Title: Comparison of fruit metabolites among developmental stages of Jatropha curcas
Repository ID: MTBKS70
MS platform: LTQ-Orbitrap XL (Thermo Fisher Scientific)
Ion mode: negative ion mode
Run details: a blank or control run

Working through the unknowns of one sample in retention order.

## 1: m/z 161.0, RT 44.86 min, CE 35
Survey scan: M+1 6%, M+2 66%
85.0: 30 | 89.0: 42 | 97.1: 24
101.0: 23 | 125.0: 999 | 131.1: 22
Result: Ion formula probably C6H3Cl2O-. Confidence 0.85.

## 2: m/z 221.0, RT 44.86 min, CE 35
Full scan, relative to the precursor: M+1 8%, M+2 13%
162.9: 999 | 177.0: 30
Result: Ion formula probably C8H5Cl2O3-. What was isolated is the M+2 isotope of that ion.

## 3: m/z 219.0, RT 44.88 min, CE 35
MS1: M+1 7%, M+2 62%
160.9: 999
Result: The ion is C8H5Cl2O3-. A better scan would help confirm this.

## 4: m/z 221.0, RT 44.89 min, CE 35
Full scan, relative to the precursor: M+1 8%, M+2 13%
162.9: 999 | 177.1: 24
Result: The ion is C8H5Cl2O3-. What was isolated is the M+2 isotope of that ion.

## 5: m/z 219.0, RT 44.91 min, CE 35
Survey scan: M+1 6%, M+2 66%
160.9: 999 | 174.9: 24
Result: Ion formula probably C8H5Cl2O3-. A better scan would help confirm this.

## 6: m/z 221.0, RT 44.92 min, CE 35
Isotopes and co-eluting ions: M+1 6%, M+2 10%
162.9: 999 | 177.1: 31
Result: The ion is C8H5Cl2O3-. What was isolated is the M+2 isotope of that ion.

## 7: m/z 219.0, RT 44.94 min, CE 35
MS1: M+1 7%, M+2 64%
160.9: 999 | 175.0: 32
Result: The ion is C8H5Cl2O3-. A better scan would help confirm this.

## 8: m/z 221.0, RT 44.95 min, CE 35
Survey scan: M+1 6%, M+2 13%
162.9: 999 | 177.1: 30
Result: Ion formula probably C8H5Cl2O3-. What was isolated is the M+2 isotope of that ion.

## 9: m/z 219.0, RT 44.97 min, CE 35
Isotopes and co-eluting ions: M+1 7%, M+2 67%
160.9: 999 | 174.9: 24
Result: The ion is C8H5Cl2O3-. A better scan would help confirm this.

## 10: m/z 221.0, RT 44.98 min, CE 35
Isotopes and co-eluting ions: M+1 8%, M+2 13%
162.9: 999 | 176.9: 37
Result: The ion is C8H5Cl2O3-. What was isolated is the M+2 isotope of that ion.

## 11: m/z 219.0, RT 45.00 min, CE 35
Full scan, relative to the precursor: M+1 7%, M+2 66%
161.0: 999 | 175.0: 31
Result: Ion formula probably C8H5Cl2O3-. A better scan would help confirm this.

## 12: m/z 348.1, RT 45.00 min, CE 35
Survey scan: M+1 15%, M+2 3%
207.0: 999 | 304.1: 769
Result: Ion formula probably C16H18N3O4S-. A better scan would help confirm this.

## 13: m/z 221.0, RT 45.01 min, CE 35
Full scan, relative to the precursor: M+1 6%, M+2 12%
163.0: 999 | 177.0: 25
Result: The ion is C8H5Cl2O3-. What was isolated is the M+2 isotope of that ion.

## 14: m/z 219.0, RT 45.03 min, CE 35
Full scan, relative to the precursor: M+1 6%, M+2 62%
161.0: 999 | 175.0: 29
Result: The ion is C8H5Cl2O3-.

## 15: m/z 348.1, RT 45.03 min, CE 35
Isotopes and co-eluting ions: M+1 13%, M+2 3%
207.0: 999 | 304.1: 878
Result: [M-H]- of C16H19N3O4S; a weak lead is Ampicillin, CC1(C)SC2C(NC(=O)C(N)c3ccccc3)C(=O)N2C1C(=O)O or something close to it. A better scan would help confirm this. Confidence 0.56.
Structure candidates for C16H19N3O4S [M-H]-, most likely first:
Ampicillin, CC1(C)SC2C(NC(=O)C(N)c3ccccc3)C(=O)N2C1C(=O)O (56%)
CC1(C)SC2CN(NC(=O)Cc3ccccc3)C(=O)N2C1C(=O)O (6%)
Penicillin T, CC1(C)SC2C(NC(=O)Cc3ccc(N)cc3)C(=O)N2C1C(=O)O (6%)
cephradine, CC1=C(C(=O)O)N2C(=O)C(NC(=O)C(N)C3=CCC=CC3)C2SC1 (4%)
something else (28%)

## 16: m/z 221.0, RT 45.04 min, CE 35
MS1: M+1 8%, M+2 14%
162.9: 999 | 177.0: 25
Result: The ion is C8H5Cl2O3-. What was isolated is the M+2 isotope of that ion.

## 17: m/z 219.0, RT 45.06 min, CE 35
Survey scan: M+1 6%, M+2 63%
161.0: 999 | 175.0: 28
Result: The ion is C8H5Cl2O3-.

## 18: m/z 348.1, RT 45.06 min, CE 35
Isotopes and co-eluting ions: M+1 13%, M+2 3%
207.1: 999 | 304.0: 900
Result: Ion formula probably C16H18N3O4S-. A better scan would help confirm this.

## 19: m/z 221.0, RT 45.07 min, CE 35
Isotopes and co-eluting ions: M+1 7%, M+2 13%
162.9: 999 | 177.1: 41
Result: Ion formula probably C8H5Cl2O3-. What was isolated is the M+2 isotope of that ion.
